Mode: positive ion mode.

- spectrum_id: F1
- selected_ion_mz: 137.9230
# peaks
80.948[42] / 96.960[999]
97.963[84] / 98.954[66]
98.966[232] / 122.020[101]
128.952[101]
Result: Likely inorganic or metal-containing ion. Confidence 0.80. Retention time: 2.7 min.

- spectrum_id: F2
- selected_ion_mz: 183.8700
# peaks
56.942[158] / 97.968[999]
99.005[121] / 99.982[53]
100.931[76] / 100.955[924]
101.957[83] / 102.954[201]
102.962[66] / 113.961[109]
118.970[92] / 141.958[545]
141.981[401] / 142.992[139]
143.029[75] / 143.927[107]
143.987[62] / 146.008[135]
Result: Likely inorganic or metal-containing ion. Confidence 0.80. Retention time: 2.7 min.

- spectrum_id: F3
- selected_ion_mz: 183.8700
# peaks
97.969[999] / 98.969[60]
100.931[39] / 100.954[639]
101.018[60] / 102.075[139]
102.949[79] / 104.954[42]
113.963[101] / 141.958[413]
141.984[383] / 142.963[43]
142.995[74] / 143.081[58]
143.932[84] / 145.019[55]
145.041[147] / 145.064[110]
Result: Likely inorganic or metal-containing ion. Confidence 0.80. Retention time: 2.7 min.

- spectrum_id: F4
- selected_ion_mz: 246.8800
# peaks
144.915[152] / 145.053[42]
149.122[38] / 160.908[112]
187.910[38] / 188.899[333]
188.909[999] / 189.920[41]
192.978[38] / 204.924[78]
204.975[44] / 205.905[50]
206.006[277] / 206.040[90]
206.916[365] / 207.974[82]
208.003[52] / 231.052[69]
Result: Likely inorganic or metal-containing ion. Confidence 0.65. Retention time: 2.9 min.

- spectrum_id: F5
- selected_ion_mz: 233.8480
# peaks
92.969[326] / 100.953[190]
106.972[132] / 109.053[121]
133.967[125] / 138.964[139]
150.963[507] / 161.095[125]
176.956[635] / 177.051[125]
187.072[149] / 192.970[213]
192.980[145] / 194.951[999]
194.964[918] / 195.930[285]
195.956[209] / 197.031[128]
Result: Likely inorganic or metal-containing ion. Confidence 0.65. Retention time: 2.6 min.

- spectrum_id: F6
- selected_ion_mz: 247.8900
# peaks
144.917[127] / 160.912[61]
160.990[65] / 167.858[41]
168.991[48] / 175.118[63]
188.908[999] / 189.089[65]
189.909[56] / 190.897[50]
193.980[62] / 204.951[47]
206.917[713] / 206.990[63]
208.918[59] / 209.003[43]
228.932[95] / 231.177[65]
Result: Likely inorganic or metal-containing ion. Confidence 0.80. Retention time: 2.8 min.

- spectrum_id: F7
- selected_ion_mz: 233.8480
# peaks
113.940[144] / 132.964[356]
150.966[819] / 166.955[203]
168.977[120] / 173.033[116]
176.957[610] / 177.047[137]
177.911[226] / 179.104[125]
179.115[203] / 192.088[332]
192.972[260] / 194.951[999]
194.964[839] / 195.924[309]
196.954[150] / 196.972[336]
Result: Likely inorganic or metal-containing ion. Confidence 0.65. Retention time: 2.6 min.

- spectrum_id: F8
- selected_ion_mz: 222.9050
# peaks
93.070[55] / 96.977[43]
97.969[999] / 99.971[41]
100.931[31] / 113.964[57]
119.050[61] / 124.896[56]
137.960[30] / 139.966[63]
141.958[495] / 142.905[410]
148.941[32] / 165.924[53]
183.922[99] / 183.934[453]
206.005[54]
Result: Likely inorganic or metal-containing ion. Confidence 0.80. Retention time: 2.9 min.

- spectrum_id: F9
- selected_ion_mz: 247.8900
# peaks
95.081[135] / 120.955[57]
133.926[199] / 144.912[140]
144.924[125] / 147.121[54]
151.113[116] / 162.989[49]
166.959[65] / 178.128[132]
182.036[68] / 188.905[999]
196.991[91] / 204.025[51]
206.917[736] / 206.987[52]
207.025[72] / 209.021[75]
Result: Likely inorganic or metal-containing ion. This scan alone may not settle the call. Confidence 0.78. Retention time: 2.8 min.

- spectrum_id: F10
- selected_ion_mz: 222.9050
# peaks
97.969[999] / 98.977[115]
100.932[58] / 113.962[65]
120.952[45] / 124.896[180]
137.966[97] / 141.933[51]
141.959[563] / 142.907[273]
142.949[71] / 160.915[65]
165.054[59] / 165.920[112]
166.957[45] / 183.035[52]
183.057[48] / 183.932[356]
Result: Likely inorganic or metal-containing ion. Confidence 0.80. Retention time: 2.9 min.

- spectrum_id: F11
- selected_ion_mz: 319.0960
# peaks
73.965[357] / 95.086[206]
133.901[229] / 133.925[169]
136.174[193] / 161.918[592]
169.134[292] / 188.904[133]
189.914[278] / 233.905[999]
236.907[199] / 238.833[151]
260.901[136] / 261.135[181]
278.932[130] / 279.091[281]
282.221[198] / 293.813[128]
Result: Formula: undetermined. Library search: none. Retention time: 2.8 min.

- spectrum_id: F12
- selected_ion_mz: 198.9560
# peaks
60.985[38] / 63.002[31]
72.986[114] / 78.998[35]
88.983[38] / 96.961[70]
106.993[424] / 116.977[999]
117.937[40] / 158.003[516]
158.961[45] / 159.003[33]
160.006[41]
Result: Likely calcium adduct ion: CaC6H2NO3Na+. Confidence 0.64. Retention time: 2.6 min.

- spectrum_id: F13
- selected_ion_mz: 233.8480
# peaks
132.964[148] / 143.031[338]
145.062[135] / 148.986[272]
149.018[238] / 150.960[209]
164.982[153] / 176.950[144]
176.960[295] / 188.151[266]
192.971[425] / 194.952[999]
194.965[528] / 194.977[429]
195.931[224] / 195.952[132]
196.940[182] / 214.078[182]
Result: Likely inorganic or metal-containing ion. Confidence 0.65. Retention time: 2.6 min.

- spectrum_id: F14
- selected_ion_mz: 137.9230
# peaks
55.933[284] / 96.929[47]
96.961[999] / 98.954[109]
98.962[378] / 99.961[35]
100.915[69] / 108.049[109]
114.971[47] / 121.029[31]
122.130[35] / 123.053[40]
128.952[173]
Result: Likely inorganic or metal-containing ion. Confidence 0.80. Retention time: 2.7 min.

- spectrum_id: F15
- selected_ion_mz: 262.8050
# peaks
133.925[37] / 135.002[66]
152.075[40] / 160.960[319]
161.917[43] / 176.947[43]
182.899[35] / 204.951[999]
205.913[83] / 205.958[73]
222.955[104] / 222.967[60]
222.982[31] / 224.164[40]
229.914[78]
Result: Likely inorganic or metal-containing ion. Confidence 0.80. Retention time: 2.6 min.

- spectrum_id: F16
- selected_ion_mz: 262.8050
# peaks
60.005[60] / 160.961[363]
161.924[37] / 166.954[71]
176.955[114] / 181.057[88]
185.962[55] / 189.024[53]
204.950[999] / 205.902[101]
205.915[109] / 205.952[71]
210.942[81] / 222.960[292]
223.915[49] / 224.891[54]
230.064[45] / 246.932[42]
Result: Likely inorganic or metal-containing ion. Confidence 0.65. Retention time: 2.6 min.

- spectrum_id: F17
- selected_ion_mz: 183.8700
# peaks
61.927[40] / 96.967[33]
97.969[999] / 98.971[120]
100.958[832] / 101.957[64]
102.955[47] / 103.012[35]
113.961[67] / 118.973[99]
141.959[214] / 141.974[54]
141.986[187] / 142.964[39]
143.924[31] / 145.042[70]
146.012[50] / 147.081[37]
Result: Likely inorganic or metal-containing ion. Confidence 0.80. Retention time: 2.7 min.

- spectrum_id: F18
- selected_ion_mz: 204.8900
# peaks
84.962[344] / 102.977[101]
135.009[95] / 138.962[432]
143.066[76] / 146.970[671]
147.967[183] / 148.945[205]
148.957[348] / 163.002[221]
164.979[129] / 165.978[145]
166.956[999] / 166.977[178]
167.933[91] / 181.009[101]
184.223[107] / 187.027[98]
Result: Likely inorganic or metal-containing ion. Confidence 0.65. Retention time: 2.4 min.

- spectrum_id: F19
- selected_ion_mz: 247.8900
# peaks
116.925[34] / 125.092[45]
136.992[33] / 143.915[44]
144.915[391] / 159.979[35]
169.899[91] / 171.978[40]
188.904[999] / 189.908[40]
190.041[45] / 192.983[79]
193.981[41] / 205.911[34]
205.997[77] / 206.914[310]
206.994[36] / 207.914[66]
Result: Likely inorganic or metal-containing ion. Confidence 0.80. Retention time: 2.8 min.

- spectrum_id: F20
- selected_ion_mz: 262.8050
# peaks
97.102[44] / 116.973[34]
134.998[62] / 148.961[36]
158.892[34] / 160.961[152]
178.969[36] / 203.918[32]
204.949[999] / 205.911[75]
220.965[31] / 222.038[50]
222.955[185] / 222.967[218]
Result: Likely inorganic or metal-containing ion. Confidence 0.80. Retention time: 2.6 min.

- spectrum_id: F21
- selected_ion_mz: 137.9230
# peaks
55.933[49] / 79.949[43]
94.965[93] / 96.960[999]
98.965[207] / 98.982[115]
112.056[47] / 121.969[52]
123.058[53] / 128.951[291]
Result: Likely inorganic or metal-containing ion. Confidence 0.80. Retention time: 2.7 min.

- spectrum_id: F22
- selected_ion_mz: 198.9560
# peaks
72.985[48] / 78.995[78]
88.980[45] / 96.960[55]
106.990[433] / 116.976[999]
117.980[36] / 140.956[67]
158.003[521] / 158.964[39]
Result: Likely calcium adduct ion: CaC6H2NO3Na+. Confidence 0.64. Retention time: 2.6 min.

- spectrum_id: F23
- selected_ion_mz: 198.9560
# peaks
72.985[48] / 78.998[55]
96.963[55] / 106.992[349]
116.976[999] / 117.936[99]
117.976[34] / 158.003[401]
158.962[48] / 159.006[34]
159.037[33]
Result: Likely calcium adduct ion: CaC6H2NO3Na+. Confidence 0.64. Retention time: 2.6 min.

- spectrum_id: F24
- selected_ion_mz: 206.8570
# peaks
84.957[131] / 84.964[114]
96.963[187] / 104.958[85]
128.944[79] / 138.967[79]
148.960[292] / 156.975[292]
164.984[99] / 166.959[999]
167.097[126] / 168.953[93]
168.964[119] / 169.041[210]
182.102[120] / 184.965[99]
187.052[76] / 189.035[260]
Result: Likely inorganic or metal-containing ion. Confidence 0.65. Retention time: 2.6 min.

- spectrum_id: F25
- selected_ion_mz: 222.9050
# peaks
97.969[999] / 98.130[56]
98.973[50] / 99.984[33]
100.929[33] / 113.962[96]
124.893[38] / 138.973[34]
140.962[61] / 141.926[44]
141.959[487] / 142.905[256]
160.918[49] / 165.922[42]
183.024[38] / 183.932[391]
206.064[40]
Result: Likely inorganic or metal-containing ion. Confidence 0.80. Retention time: 2.9 min.

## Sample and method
MS platform: Xevo TQ MS
Sample metadata: run type: blank
Data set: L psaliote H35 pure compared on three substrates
